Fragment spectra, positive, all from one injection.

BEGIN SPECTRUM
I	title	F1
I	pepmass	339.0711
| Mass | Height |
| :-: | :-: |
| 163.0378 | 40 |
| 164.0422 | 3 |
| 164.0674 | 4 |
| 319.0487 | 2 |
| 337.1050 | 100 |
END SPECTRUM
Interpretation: Best ion formula, uncertain: C15H15O9+. Some main peaks are unassigned, so the spectrum may be mixed. Retention 1.9 min.

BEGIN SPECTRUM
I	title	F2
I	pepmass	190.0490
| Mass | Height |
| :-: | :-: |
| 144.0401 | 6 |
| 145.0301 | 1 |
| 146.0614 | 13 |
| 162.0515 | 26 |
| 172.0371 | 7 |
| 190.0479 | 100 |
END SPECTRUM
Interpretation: Composition C10H8NO3+; not identified further. This scan alone may not settle the call. Retention 2.0 min.

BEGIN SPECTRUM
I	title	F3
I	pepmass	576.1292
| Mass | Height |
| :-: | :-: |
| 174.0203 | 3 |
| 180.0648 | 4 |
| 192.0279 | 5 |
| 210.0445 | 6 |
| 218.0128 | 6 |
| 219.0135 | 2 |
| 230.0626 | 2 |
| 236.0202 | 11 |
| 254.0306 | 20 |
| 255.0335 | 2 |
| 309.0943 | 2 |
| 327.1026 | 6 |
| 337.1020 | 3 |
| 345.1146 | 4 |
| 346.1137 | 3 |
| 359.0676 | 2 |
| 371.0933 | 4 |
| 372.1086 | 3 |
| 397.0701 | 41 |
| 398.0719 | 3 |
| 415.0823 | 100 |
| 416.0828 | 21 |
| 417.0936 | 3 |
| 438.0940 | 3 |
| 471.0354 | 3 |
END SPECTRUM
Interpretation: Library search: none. Tentative formulas, best first: C30H26NO9S+ (score 0.09, explains 100%). Retention 2.0 min.

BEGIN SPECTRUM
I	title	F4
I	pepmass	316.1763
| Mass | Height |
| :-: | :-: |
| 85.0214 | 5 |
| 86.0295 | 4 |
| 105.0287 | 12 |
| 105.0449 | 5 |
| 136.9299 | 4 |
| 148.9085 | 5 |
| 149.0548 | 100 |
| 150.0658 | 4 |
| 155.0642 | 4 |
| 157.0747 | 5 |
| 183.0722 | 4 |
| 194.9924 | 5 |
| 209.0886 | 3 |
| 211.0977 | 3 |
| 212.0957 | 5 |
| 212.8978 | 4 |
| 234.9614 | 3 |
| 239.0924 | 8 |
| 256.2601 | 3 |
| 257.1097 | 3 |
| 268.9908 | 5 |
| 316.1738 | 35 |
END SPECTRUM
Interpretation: Best ion formula, uncertain: C15H26NO6+. This scan alone may not settle the call. Some main peaks are unassigned, so the spectrum may be mixed. Retention 2.1 min.

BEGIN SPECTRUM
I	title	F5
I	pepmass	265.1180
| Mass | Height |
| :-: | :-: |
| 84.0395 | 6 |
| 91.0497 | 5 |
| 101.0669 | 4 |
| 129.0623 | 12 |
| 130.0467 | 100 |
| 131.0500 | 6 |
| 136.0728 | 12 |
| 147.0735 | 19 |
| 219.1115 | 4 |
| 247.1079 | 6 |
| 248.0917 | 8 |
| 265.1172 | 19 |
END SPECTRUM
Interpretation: C13H16N2O4, seen as [M+H]+; assigned to Phenylacetylglutamine, NC(=O)CCC(NC(=O)Cc1ccccc1)C(=O)O. Some main peaks are unassigned, so the spectrum may be mixed. Retention 2.2 min.

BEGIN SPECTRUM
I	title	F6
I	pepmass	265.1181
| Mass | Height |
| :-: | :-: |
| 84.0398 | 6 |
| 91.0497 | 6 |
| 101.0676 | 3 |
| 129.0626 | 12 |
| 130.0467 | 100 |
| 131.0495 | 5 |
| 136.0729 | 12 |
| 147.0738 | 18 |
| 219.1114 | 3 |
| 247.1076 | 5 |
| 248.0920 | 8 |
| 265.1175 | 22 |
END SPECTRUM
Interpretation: C13H16N2O4, seen as [M+H]+; assigned to Phenylacetylglutamine, NC(=O)CCC(NC(=O)Cc1ccccc1)C(=O)O. Some main peaks are unassigned, so the spectrum may be mixed. Retention 2.2 min.

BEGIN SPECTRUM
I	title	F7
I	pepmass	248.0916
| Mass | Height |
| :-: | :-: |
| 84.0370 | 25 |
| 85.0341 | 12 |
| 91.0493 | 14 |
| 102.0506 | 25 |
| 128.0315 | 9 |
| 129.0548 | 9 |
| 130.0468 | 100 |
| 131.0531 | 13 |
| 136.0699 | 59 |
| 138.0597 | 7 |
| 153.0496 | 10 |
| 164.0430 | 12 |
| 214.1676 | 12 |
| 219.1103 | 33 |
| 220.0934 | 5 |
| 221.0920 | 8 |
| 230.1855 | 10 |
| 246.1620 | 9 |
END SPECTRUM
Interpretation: Best ion formula, uncertain: C13H14NO4+. Some main peaks are unassigned, so the spectrum may be mixed. Retention 2.2 min.

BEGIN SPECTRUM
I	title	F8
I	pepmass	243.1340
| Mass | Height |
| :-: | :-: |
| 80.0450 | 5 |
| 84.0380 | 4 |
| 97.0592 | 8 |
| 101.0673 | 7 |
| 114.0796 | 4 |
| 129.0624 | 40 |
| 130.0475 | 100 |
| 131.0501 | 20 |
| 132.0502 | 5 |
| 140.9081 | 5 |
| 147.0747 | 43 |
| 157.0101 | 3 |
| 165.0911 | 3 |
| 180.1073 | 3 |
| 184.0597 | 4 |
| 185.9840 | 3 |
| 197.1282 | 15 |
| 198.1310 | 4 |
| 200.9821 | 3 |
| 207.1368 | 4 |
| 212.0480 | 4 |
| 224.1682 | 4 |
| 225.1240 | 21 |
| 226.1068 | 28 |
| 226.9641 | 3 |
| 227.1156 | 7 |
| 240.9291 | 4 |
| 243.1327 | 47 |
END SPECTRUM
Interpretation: C11H19N2O4+; most likely C11H18N2O4 as [M+H]+. No structure assigned. Retention 2.3 min.

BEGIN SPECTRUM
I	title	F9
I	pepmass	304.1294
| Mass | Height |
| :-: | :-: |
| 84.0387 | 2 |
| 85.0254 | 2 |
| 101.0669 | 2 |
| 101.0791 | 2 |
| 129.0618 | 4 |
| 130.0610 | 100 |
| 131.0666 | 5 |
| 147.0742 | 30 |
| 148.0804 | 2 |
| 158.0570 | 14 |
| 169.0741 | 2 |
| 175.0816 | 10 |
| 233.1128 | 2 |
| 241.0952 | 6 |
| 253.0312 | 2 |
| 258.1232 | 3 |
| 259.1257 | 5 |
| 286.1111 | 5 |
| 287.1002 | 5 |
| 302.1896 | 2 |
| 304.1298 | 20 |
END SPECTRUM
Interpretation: Assigned ions: 241.0952 C14H13N2O2+, 147.0742 C5H11N2O3+, 130.0610 C4H8N3O2+. Tentatively indol-3-ylacetylglutamine, NC(=O)CCC(NC(=O)Cc1c[nH]c2ccccc12)C(=O)O (C15H17N3O4, [M+H]+). Likely class: Carboxylic acids and derivatives. (p = 0.64). Retention 2.4 min.
Ranked candidates for C15H17N3O4 [M+H]+: 0.64 indol-3-ylacetylglutamine, NC(=O)CCC(NC(=O)Cc1c[nH]c2ccccc12)C(=O)O; 0.05 NC(=O)CCC(NC(=O)Cc1cc2ccccc2[nH]1)C(=O)O; 0.31 not listed

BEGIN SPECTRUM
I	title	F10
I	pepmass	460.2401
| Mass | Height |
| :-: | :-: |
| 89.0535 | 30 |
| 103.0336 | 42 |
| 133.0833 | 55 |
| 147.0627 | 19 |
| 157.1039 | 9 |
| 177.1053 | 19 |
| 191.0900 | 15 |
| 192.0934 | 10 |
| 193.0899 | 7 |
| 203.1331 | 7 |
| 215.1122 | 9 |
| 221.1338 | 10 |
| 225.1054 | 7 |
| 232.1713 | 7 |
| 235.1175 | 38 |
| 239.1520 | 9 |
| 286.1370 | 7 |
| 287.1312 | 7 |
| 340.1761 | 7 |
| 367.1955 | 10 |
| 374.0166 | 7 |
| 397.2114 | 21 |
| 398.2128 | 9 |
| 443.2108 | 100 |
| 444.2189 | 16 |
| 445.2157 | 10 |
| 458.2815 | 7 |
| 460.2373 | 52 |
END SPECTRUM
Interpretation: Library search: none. No formula scored well. Mass differences fit NH3 to 443.2108. Retention 2.5 min.

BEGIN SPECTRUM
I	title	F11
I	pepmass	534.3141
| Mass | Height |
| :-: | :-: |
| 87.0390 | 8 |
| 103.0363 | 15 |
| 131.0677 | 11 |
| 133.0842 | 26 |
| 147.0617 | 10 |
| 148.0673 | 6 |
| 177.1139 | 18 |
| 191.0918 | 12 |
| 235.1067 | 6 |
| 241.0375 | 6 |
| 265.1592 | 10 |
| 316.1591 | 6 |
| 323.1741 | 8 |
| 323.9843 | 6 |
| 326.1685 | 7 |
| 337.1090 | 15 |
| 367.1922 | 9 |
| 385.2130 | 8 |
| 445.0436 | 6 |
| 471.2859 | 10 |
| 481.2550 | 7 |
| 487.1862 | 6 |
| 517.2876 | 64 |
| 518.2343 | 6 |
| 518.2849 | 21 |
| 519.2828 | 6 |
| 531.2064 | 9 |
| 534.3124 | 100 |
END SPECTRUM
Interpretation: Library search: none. No formula scored well. Mass differences fit NH3 to 517.2876. Retention 2.6 min.

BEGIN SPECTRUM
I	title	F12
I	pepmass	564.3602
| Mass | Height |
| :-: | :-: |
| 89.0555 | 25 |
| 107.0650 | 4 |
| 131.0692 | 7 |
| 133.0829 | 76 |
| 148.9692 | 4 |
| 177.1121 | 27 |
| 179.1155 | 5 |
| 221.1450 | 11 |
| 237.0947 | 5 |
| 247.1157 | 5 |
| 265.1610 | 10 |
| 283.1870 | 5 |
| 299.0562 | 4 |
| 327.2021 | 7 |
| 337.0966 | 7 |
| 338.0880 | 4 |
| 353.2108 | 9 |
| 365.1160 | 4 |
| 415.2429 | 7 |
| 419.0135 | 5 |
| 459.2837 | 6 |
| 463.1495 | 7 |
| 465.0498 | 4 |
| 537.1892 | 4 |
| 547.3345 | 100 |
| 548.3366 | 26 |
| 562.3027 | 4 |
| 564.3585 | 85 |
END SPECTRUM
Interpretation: [M+NH4]+ of C24H50O13, probably dodecaethylene glycol, OCCOCCOCCOCCOCCOCCOCCOCCOCCOCCOCCOCCO. Retention 2.6 min.

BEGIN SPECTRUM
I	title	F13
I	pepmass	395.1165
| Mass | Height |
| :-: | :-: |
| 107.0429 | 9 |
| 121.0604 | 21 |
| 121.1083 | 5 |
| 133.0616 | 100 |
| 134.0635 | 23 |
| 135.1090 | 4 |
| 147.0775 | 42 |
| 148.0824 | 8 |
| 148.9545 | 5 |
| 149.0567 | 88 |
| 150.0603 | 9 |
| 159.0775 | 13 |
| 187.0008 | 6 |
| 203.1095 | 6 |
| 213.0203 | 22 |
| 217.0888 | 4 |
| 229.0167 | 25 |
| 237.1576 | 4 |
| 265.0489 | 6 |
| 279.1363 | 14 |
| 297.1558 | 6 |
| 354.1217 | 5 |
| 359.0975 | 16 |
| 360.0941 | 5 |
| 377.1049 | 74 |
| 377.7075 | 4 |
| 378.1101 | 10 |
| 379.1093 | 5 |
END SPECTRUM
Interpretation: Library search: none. Tentative formulas, best first: C20H19N4O3S+ (score 0.21, explains 91%). Mass differences fit H2O to 377.1049. Retention 2.7 min.

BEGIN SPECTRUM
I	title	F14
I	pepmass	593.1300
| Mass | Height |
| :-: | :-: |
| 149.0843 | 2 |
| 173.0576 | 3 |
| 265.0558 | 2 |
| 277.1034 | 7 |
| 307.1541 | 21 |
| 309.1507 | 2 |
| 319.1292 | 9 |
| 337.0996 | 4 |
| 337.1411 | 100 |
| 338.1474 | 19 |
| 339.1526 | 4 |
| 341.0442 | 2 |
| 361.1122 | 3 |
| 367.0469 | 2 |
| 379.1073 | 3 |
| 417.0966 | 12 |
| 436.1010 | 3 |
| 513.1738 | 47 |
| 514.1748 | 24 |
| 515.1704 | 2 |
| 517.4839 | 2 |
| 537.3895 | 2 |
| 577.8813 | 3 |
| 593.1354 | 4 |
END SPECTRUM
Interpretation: Best ion formula, uncertain: C25H30NaO13S+. (p = 0.75). Retention 2.7 min.

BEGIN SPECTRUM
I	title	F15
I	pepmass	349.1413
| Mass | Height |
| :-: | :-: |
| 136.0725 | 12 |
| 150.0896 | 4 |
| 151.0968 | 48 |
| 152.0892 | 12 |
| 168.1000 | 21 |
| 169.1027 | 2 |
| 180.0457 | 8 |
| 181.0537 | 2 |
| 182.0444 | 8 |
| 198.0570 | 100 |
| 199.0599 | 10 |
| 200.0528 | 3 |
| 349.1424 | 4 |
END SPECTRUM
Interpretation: Best ion formula, uncertain: C20H22NaO4+. Another ion of the same compound would help confirm this. Some main peaks are unassigned, so the spectrum may be mixed. Retention 2.7 min.

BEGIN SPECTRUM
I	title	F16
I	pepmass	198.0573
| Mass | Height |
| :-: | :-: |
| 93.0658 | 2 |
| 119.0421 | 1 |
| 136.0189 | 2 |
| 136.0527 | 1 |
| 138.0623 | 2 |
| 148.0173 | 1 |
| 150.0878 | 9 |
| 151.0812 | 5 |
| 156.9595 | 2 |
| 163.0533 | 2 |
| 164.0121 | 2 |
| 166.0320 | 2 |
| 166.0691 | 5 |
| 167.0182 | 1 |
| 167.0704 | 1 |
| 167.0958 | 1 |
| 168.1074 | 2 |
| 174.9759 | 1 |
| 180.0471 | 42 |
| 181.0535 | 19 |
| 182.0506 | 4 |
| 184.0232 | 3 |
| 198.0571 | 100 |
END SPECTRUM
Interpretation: C9H12NO2S+; most likely C9H11NO2S as [M+H]+. No structure assigned. This scan alone may not settle the call. (p = 0.76). Retention 2.7 min.

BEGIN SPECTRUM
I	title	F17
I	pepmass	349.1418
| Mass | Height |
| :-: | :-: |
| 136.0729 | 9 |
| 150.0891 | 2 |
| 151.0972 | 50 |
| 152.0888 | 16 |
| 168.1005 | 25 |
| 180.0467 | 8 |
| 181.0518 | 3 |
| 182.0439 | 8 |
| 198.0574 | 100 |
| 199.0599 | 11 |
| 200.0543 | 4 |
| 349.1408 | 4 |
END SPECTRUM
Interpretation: Best ion formula, uncertain: C20H22NaO4+. Another ion of the same compound would help confirm this. Some main peaks are unassigned, so the spectrum may be mixed. Retention 2.8 min.

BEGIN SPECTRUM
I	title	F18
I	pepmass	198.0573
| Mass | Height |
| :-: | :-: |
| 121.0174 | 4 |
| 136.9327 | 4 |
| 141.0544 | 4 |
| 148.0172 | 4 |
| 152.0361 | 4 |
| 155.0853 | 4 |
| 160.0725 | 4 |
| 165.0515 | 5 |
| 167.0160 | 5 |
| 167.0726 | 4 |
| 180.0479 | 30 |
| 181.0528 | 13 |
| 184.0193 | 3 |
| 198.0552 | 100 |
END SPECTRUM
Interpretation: C9H12NO2S+; most likely C9H11NO2S as [M+H]+. No structure assigned. This scan alone may not settle the call. (p = 0.78). Retention 2.8 min.

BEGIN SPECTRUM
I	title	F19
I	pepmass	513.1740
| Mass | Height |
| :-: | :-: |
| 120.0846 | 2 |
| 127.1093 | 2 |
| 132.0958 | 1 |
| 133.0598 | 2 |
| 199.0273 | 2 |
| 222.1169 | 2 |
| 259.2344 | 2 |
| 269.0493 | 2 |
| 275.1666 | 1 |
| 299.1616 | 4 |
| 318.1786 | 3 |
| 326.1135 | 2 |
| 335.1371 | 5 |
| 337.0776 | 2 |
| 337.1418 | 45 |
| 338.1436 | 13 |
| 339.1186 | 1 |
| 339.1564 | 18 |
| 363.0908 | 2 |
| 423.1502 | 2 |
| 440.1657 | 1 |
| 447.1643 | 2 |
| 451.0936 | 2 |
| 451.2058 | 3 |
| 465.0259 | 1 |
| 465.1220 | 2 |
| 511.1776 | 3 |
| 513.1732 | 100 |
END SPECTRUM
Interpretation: Best ion formula, uncertain: C25H30NaO10+. This scan alone may not settle the call. (p = 0.75). Retention 2.8 min.

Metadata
Sample origin: Homo sapiens
MS platform: maXis
Clinical group: healthy
Material: urine
Dataset: DrugMetabolism
Tags: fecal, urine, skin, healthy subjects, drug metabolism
